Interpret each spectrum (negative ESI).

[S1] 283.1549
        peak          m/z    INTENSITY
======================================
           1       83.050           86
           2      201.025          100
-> Ion formula C15H23O5-; adduct and structure open. A better scan would help confirm this. The spectrum may be mixed. Observed at 1787 s. Collision energy 30.

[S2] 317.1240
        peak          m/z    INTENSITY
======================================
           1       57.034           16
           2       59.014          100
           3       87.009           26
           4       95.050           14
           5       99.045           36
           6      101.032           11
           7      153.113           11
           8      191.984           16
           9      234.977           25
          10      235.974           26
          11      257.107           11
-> Best ion formula, uncertain: C14H21O8-. This ion alone may not settle the call. The spectrum may be mixed. Observed at 1786 s. Collision energy 30.
Annotated peaks: m/z 99.045 C5H7O2- | m/z 95.050 C6H7O- | m/z 87.009 C3H3O3- | m/z 59.014 C2H3O2- | m/z 57.034 C3H5O-

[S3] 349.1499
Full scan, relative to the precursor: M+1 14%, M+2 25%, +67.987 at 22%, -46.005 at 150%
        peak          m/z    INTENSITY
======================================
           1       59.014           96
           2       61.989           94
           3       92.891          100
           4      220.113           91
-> Best ion formula, uncertain: C15H25O9-. Much of the strong signal is not assigned to this ion. Observed at 1787 s. Collision energy 30.

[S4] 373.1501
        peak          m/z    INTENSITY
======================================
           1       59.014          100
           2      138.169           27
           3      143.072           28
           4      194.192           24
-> Best ion formula, uncertain: C17H25O9-. The spectrum may be mixed. Observed at 1787 s. Collision energy 30.
Annotated peaks: m/z 143.072 C7H11O3- | m/z 59.014 C2H3O2-

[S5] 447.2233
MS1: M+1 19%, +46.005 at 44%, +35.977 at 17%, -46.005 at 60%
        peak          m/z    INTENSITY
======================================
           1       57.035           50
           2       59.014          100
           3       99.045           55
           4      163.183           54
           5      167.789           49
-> Ion formula C21H35O10-; adduct and structure open. A better scan would help confirm this. Observed at 1787 s. Collision energy 30.
Annotated peaks: m/z 99.045 C5H7O2- | m/z 59.014 C2H3O2- | m/z 57.035 C3H5O-

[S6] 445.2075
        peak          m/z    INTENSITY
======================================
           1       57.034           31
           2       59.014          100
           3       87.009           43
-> Best ion formula, uncertain: C21H33O10-. A better scan would help confirm this. The spectrum may be mixed. Observed at 1787 s. Collision energy 30.
Annotated peaks: m/z 87.009 C3H3O3- | m/z 59.014 C2H3O2- | m/z 57.034 C3H5O-

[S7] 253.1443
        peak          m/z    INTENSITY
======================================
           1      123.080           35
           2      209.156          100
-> Ion formula C14H21O4-; adduct and structure open. A better scan would help confirm this. The spectrum may be mixed. Observed at 1787 s. Collision energy 30.

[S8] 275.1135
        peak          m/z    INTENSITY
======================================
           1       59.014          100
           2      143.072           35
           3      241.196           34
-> Ion formula C12H19O7-; adduct and structure open. A better scan would help confirm this. The spectrum may be mixed. Observed at 1787 s. Collision energy 30.
Annotated peaks: m/z 59.014 C2H3O2-

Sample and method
Source: Caenorhabditis elegans
Instrument: Thermo Orbitrap ID-X Tribrid
Preparation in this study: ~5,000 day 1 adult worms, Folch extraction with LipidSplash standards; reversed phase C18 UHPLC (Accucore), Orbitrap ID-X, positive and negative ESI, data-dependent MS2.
Sample metadata: material: whole worms (day 1 adults); genotype: osm-8(dr170) mutant; medium: NGM plates with OP50, 51 mM NaCl; method: negative mode lipidomics, C18; time: day 1 adult
Data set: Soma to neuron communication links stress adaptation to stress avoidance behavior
